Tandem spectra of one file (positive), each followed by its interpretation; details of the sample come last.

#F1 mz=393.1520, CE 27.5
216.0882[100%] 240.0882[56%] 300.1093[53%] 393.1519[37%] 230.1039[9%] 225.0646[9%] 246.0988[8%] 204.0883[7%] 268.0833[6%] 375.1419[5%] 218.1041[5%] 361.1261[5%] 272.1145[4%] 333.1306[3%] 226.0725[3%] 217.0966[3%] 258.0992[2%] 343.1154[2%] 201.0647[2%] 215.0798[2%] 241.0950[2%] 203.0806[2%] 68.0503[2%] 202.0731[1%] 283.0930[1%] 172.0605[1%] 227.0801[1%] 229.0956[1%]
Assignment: Fragment formulas: 300.1093 C14H14N5O3+, 240.0882 C12H10N5O+, 216.0882 C10H10N5O+. [M+H]+ of C16H20N6O6; best candidate, uncertain: COC(=O)NC(C(=O)OC)C(O)Cc1c(C)nc2n(C)c3nc[nH]c3c(=O)n12.
Structure candidates for C16H20N6O6 [M+H]+, most likely first: COC(=O)NC(C(=O)OC)C(O)Cc1c(C)nc2n(C)c3nc[nH]c3c(=O)n12 66%; COC(=O)NC(CC(O)c1c(C)nc2n(C)c3nc[nH]c3c(=O)n12)C(=O)OC (in silico) 3%; not listed 31%

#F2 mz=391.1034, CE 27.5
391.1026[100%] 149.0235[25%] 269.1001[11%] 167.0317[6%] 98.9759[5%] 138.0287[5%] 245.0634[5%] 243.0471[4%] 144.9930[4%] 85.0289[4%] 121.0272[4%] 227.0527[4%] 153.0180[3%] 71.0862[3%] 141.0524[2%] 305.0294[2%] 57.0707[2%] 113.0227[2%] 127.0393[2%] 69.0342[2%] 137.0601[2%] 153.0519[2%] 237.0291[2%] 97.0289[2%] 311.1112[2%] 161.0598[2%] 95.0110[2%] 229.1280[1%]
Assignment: Fragments with one fitting formula: 127.0393 C6H7O3+, 85.0289 C4H5O2+, 71.0862 C5H11+. Formula: undetermined. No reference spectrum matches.

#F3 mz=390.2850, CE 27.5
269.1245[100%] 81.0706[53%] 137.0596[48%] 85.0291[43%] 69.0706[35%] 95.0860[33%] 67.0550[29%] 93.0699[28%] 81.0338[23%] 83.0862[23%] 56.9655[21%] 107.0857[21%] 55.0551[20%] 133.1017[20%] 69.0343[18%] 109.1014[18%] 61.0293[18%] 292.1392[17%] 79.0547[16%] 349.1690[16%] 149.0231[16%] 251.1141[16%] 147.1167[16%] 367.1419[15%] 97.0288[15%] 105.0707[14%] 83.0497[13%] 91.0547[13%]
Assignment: Tentative composition C20H40NO6+.

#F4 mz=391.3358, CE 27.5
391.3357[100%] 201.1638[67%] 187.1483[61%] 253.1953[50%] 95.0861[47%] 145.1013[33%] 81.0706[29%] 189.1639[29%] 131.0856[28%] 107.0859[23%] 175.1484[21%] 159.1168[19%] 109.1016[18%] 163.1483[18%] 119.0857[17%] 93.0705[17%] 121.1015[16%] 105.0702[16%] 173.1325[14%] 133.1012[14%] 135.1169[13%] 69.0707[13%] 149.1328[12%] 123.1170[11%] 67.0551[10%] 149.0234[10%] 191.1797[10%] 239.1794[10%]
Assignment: Tentative composition C29H43+.

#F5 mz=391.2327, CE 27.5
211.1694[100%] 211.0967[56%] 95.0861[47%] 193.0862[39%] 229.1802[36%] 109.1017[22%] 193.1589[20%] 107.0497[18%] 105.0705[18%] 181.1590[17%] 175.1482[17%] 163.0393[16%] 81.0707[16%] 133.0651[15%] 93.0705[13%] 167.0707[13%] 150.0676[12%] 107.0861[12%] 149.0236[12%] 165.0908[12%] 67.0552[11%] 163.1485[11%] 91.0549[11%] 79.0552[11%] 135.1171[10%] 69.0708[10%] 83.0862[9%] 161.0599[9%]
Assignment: Losses from the precursor: C6H10O5 to 229.1802, C6H12O6 to 211.1694. C19H35O8+; most likely C19H34O8 as [M+H]+. No structure assigned.

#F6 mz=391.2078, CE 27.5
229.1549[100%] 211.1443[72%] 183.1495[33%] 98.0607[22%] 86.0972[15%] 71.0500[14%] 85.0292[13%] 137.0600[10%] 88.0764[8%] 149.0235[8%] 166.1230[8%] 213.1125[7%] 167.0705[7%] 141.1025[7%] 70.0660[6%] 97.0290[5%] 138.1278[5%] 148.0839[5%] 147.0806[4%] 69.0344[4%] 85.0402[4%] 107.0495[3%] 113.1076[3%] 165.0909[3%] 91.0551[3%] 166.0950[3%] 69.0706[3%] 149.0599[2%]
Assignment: Losses from the precursor: C6H10O5 to 229.1549, C6H12O6 to 211.1443. C17H31N2O8+; most likely C17H30N2O8 as [M+H]+. No structure assigned.

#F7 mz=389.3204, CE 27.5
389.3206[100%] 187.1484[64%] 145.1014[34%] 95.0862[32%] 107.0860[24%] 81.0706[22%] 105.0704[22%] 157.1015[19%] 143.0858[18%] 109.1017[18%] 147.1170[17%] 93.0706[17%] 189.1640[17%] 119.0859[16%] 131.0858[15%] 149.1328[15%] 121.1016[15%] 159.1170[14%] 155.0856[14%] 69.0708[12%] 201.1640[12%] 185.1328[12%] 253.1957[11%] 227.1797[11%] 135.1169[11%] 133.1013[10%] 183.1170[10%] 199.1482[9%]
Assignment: Fragments: 187.1484 C14H19+, 145.1014 C11H13+. Tentative composition C29H41+.

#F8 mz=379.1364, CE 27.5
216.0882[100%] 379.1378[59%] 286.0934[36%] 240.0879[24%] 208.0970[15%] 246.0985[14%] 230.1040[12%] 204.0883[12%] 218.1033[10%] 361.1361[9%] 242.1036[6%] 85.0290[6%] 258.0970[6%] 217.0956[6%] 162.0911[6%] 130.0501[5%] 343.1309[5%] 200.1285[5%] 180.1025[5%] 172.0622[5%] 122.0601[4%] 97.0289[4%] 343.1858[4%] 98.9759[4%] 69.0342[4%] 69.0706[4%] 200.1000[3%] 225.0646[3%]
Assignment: C15H19N6O6+; most likely C15H18N6O6 as [M+H]+. No structure assigned.
Structure candidates for C15H18N6O6 [M+H]+, most likely first: COC(=O)NC(C(=O)O)C(O)Cc1c(C)nc2n(C)c3nc[nH]c3c(=O)n12 (in silico) 22%; not listed 78%

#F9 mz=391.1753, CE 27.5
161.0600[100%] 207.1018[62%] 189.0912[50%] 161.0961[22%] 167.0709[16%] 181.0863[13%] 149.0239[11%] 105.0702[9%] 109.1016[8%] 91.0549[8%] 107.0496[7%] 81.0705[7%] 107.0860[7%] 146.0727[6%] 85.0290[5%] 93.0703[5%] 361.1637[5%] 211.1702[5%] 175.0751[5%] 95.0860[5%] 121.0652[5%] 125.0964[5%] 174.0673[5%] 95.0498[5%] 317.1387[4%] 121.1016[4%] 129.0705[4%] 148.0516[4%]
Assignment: C21H27O7+; most likely C21H26O7 as [M+H]+. No structure assigned.

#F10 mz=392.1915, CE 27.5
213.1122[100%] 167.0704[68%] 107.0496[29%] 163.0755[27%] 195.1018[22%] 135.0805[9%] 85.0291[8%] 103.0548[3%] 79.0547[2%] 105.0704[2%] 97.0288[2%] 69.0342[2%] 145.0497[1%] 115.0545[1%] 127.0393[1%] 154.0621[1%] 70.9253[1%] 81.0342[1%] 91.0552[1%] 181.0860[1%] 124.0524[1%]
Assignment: Tentatively Dihydrosyringin, COc1cc(CCCO)cc(OC)c1OC1OC(CO)C(O)C(O)C1O or a related isomer (C17H26O9, [M+NH4]+). Likely class: Organooxygen compounds.
Structure candidates for C17H26O9 [M+NH4]+, most likely first: Dihydrosyringin, COc1cc(CCCO)cc(OC)c1OC1OC(CO)C(O)C(O)C1O 59%; not listed 41%

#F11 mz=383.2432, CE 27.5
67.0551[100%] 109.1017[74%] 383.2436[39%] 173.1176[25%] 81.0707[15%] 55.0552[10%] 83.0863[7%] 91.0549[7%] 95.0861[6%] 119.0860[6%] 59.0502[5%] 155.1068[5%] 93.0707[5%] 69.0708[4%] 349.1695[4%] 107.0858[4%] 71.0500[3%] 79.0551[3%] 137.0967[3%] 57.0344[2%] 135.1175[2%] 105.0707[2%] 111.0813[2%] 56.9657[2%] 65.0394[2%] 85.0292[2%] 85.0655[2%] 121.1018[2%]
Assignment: Fragments with one fitting formula: 173.1176 C9H17O3+, 109.1017 C8H13+, 81.0707 C6H9+. Formula: undetermined. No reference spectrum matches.

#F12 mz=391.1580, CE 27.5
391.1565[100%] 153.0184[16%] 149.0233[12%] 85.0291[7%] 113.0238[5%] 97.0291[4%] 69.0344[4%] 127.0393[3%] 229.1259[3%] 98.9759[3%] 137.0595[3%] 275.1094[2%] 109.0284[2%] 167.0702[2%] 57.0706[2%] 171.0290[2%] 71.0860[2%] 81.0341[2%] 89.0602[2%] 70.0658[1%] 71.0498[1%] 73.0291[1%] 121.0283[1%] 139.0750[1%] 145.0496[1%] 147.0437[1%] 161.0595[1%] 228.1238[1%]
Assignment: Fragments with one fitting formula: 113.0238 C5H5O3+, 97.0291 C5H5O2+, 85.0291 C4H5O2+. Formula: undetermined. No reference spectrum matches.

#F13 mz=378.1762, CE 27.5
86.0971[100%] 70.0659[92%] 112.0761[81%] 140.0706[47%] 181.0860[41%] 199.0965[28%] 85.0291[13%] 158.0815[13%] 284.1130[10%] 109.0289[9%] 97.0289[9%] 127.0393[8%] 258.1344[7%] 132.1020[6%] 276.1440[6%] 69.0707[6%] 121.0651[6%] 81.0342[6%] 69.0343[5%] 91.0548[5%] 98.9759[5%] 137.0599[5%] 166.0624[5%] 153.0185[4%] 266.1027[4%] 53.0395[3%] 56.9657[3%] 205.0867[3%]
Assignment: Peaks explained: 199.0965 C10H15O4+, 181.0860 C10H13O3+, 140.0706 C7H10NO2+, 112.0761 C6H10NO+, 86.0971 C5H12N+, 70.0659 C4H8N+. Tentative composition C16H28NO9+.

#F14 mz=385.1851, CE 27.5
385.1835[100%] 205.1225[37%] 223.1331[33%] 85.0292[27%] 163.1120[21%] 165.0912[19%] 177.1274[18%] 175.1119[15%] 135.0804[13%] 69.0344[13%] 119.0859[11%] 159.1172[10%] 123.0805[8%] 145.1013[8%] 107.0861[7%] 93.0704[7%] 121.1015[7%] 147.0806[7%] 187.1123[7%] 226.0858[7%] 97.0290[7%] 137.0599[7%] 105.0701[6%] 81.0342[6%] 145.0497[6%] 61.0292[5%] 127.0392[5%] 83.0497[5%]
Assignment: Losses from the precursor: C6H10O5 to 223.1331, C6H12O6 to 205.1225. Fragments with one fitting formula: 163.1120 C11H15O+, 135.0804 C9H11O+, 85.0292 C4H5O2+. Candidate ion formulas, none certain: C19H29O8+ (91% of fragment height). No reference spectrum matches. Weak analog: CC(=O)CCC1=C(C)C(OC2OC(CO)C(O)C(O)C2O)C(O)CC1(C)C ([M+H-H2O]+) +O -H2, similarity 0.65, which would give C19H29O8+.

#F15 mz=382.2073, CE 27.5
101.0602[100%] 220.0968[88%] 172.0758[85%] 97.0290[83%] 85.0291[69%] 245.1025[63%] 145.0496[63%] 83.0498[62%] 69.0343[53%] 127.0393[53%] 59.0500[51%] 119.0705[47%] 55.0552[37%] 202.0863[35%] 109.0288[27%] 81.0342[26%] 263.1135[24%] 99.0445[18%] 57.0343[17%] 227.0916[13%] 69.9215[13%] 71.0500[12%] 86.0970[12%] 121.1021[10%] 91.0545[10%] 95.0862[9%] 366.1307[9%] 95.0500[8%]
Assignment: Main product ions: 172.0758 C11H10NO+, 145.0496 C6H9O4+, 101.0602 C5H9O2+, 97.0290 C5H5O2+, 85.0291 C4H5O2+, 83.0498 C5H7O+. Tentative composition C16H32NO9+.

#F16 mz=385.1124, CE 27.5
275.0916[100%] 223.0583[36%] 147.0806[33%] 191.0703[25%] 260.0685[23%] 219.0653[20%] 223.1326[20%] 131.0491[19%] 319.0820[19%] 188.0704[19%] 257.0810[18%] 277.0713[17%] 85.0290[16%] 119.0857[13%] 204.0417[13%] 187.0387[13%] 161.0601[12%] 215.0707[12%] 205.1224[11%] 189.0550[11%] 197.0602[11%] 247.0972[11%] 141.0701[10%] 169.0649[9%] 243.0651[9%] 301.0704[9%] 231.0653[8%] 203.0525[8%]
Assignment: Fragments with one fitting formula: 141.0701 C11H9+, 119.0857 C9H11+, 85.0290 C4H5O2+. Formula: undetermined. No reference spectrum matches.

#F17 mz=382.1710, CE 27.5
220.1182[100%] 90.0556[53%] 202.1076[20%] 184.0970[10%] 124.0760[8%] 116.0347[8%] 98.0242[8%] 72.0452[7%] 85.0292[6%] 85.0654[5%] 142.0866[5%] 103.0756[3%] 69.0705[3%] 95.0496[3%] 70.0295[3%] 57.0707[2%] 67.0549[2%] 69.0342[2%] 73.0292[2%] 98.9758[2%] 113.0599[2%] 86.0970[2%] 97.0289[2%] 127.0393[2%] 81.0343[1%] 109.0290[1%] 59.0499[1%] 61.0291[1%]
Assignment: Losses from the precursor: C6H10O5 to 220.1182, C6H12O6 to 202.1076. Fragment formulas: 220.1182 C9H18NO5+, 202.1076 C9H16NO4+, 90.0556 C3H8NO2+. Tentatively CC(C)(COC1OC(CO)C(O)C(O)C1O)C(O)C(=O)NCCC(=O)O or a related isomer (C15H27NO10, [M+H]+). Likely class: Fatty Acyls.
Structure candidates for C15H27NO10 [M+H]+, most likely first: CC(C)(COC1OC(CO)C(O)C(O)C1O)C(O)C(=O)NCCC(=O)O 23%; not listed 77%

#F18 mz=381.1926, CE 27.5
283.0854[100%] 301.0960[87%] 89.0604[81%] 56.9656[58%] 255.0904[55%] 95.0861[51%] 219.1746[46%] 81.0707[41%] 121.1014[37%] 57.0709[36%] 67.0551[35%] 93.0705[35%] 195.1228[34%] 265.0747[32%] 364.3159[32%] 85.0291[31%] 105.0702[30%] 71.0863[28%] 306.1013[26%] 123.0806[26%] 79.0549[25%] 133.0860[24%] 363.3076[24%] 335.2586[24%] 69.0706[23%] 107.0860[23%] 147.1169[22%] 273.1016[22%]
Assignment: Fragments with one fitting formula: 121.1014 C9H13+, 95.0861 C7H11+, 89.0604 C4H9O2+. Formula: undetermined. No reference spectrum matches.

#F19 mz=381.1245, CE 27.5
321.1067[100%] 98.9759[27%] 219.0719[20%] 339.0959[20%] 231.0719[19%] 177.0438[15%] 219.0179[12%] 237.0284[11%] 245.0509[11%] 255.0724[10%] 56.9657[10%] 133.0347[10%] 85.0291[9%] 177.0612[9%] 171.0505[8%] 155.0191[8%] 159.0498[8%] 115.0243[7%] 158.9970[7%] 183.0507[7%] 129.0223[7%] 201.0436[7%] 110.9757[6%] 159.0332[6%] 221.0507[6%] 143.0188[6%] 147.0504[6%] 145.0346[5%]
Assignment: Losses from the precursor: C6H10O5 to 219.0719. Fragments with one fitting formula: 85.0291 C4H5O2+. Formula: undetermined. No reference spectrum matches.

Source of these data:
Species named by the depositors: Camellia sinensis
Mass spectrometer: Q Exactive
Project: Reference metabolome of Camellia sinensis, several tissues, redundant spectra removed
